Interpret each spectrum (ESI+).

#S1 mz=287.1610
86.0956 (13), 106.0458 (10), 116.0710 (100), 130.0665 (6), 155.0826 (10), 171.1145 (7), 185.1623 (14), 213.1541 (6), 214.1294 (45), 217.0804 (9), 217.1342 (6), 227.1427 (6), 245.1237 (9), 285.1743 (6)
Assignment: By mass alone: 116.0710 C5H10NO2+, 86.0956 C5H12N+. Retention 137 s.

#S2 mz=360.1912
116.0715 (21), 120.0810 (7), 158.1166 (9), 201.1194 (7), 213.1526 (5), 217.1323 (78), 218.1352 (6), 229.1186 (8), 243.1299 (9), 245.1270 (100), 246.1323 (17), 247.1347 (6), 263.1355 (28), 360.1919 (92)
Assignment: [M+H]+ of C19H25N3O4; a weak lead is Pro-Phe-Pro, O=C(NC(Cc1ccccc1)C(=O)N1CCCC1C(=O)O)C1CCCN1 or something close to it. Class: Polypeptides. Confidence 0.68. Retention 139 s.
Annotated peaks: 360.1919 precursor | 263.1355 C14H19N2O3+ | 245.1270 C14H17N2O2+ | 229.1186 C10H17N2O4+ | 217.1323 C13H17N2O+ | 158.1166 C8H16NO2+ | 120.0810 C8H10N+ | 116.0715 C5H10NO2+
Ranked candidates for C19H25N3O4 [M+H]+: 68% Pro-Phe-Pro, O=C(NC(Cc1ccccc1)C(=O)N1CCCC1C(=O)O)C1CCCN1 | 8% Phe-Pro-Pro, NC(Cc1ccccc1)C(=O)N1CCCC1C(=O)N1CCCC1C(=O)O | 24% other

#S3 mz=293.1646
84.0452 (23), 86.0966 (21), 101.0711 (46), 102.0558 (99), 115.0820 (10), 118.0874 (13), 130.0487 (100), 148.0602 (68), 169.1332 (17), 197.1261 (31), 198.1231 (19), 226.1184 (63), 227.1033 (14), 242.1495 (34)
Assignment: By mass alone: 118.0874 C5H12NO2+, 102.0558 C4H8NO2+, 101.0711 C4H9N2O+, 86.0966 C5H12N+, 84.0452 C4H6NO+. Commonly read as 86.0966 (leucine or isoleucine immonium), 84.0452 (glutamate or glutamine fragment), though other structures fit. Retention 139 s.

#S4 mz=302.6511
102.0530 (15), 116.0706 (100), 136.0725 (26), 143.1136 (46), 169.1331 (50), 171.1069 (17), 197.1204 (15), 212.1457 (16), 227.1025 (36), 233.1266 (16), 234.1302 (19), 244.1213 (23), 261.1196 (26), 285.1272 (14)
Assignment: By mass alone: 102.0530 C4H8NO2+. Retention 144 s.

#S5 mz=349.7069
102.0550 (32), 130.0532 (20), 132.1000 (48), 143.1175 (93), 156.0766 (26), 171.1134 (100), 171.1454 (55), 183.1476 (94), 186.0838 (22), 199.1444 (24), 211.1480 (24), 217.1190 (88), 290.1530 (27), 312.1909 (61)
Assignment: By mass alone: 102.0550 C4H8NO2+. Retention 147 s.

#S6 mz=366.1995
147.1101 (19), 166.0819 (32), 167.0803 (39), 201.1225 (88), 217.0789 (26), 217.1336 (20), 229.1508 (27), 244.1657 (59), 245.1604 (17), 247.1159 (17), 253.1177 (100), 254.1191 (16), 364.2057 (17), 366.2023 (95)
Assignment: [M+H]+ of C18H27N3O5; a weak lead is Leu-Ser-Phe, CC(C)CC(N)C(=O)NC(CO)C(=O)NC(Cc1ccccc1)C(=O)O or something close to it. Class: Polypeptides. This scan alone may not settle the call. Confidence 0.52. Retention 147 s.
Annotated peaks: 366.2023 precursor | 253.1177 C12H17N2O4+ | 244.1657 C11H22N3O3+ | 217.1336 C13H17N2O+ | 201.1225 C9H17N2O3+ | 167.0803 C8H11N2O2+ | 166.0819 C4H12N3O4+
Ranked candidates for C18H27N3O5 [M+H]+: 26% Leu-Ser-Phe, CC(C)CC(N)C(=O)NC(CO)C(=O)NC(Cc1ccccc1)C(=O)O | 8% Ile-Ser-Phe, CCC(C)C(N)C(=O)NC(CO)C(=O)NC(Cc1ccccc1)C(=O)O | 66% other

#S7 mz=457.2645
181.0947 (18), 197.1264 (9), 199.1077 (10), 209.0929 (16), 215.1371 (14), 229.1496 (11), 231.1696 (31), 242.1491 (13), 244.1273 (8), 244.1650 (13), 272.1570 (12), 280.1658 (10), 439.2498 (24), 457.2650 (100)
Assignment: Unassigned. Retention 147 s.

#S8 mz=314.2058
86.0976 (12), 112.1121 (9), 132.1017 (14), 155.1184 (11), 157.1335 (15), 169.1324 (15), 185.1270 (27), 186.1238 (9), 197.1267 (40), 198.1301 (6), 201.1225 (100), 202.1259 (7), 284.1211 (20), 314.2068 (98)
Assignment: Ion formula C15H28N3O4+; adduct and structure open. Class: Carboxylic acids and derivatives. This scan alone may not settle the call. Confidence 0.96. Retention 148 s.
Annotated peaks: 314.2068 precursor | 201.1225 C9H17N2O3+ | 197.1267 C10H17N2O2+ | 186.1238 C8H16N3O2+ | 185.1270 C9H17N2O2+ | 169.1324 C9H17N2O+ | 157.1335 C8H17N2O+ | 155.1184 C8H15N2O+ | 132.1017 C6H14NO2+ | 112.1121 C7H14N+ | 86.0976 C5H12N+

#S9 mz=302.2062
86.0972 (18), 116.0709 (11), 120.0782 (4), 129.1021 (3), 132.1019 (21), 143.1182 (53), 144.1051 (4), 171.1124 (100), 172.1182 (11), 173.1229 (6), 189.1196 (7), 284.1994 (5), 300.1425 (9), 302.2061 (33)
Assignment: C14H28N3O4+; most likely C14H27N3O4 as [M+H]+. No structure assigned. Confidence 0.70. Retention 150 s.
Annotated peaks: 302.2061 precursor | 284.1994 C14H26N3O3+ | 171.1124 C8H15N2O2+ | 143.1182 C7H15N2O+ | 132.1019 C6H14NO2+ | 116.0709 C5H10NO2+ | 86.0972 C5H12N+
Ranked candidates for C14H27N3O4 [M+H]+: 7% CC(C)CC(N)C(=O)NCC(=O)NC(CC(C)C)C(=O)O | 6% Gly-Leu-Leu, CC(C)CC(NC(=O)C(CC(C)C)NC(=O)CN)C(=O)O | 6% Gly-Leu-Ile, CCC(C)C(NC(=O)C(CC(C)C)NC(=O)CN)C(=O)O | 4% Gly-Ile-Leu, CCC(C)C(NC(=O)CN)C(=O)NC(CC(C)C)C(=O)O | 3% Ala-Val-Leu, CC(C)CC(NC(=O)C(NC(=O)C(C)N)C(C)C)C(=O)O | 74% other

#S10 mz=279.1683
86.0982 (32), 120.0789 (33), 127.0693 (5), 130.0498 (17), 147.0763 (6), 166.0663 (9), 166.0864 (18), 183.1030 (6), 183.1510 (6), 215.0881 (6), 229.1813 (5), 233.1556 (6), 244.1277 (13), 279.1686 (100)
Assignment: C15H23N2O3+; most likely C15H22N2O3 as [M+H]+. No structure assigned. Class: Carboxylic acids and derivatives. Confidence 0.84. Retention 151 s.
Annotated peaks: 279.1686 precursor | 183.1510 C10H19N2O+ | 183.1030 C10H15O3+ | 166.0864 C9H12NO2+ | 166.0663 C12H8N+ | 147.0763 C5H11N2O3+ | 130.0498 C5H8NO3+ | 120.0789 C8H10N+ | 86.0982 C5H12N+
Ranked candidates for C15H22N2O3 [M+H]+: 14% H-Leu-Phe-OH, CC(C)CC(N)C(=O)NC(Cc1ccccc1)C(=O)O | 86% other

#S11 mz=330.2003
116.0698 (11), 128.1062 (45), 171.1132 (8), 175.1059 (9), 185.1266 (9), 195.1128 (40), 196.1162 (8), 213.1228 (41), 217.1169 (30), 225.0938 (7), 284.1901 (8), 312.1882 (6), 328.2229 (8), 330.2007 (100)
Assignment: Ion formula probably C15H28N3O5+. Confidence 0.77. Retention 158 s.
Annotated peaks: 330.2007 precursor | 312.1882 C15H26N3O4+ | 217.1169 C9H17N2O4+ | 213.1228 C10H17N2O3+ | 195.1128 C10H15N2O2+ | 185.1266 C9H17N2O2+ | 175.1059 C7H15N2O3+ | 171.1132 C8H15N2O2+ | 128.1062 C7H14NO+ | 116.0698 C5H10NO2+

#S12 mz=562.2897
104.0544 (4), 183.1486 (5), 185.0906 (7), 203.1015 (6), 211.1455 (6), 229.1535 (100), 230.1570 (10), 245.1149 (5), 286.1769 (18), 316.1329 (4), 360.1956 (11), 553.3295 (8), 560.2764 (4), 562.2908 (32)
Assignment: C24H44N5O8S+; most likely C24H43N5O8S as [M+H]+. No structure assigned. Confidence 0.84. Retention 161 s.
Annotated peaks: 562.2908 precursor | 316.1329 C13H22N3O4S+ | 229.1535 C11H21N2O3+ | 203.1015 C8H15N2O4+ | 185.0906 C8H13N2O3+ | 183.1486 C10H19N2O+

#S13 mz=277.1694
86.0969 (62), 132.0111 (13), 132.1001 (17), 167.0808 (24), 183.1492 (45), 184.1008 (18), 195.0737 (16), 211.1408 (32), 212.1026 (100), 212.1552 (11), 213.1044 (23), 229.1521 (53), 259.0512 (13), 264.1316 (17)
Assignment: By mass alone: 86.0969 C5H12N+. Commonly read as 86.0969 (leucine or isoleucine immonium), though other structures fit. Retention 162 s.

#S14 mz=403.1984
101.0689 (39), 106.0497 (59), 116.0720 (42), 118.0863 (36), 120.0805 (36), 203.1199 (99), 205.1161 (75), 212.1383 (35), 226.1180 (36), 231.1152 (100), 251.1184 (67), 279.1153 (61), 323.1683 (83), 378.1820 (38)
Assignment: By mass alone: 118.0863 C5H12NO2+, 116.0720 C5H10NO2+, 101.0689 C4H9N2O+. Retention 165 s.

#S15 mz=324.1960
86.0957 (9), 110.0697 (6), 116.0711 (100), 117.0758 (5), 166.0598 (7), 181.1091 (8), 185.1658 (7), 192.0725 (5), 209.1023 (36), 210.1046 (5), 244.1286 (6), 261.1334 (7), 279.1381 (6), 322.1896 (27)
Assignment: By mass alone: 116.0711 C5H10NO2+, 86.0957 C5H12N+. Retention 166 s.

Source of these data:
Organism: Staphylococcus caprae
Acquired on: maXis
Setting: healthy human skin isolate
Material: bacterial culture supernatant extract
Extract: methanol
Medium: Tryptic Soy Broth
Project: Staphylococcus healthy skin isolates
MassIVE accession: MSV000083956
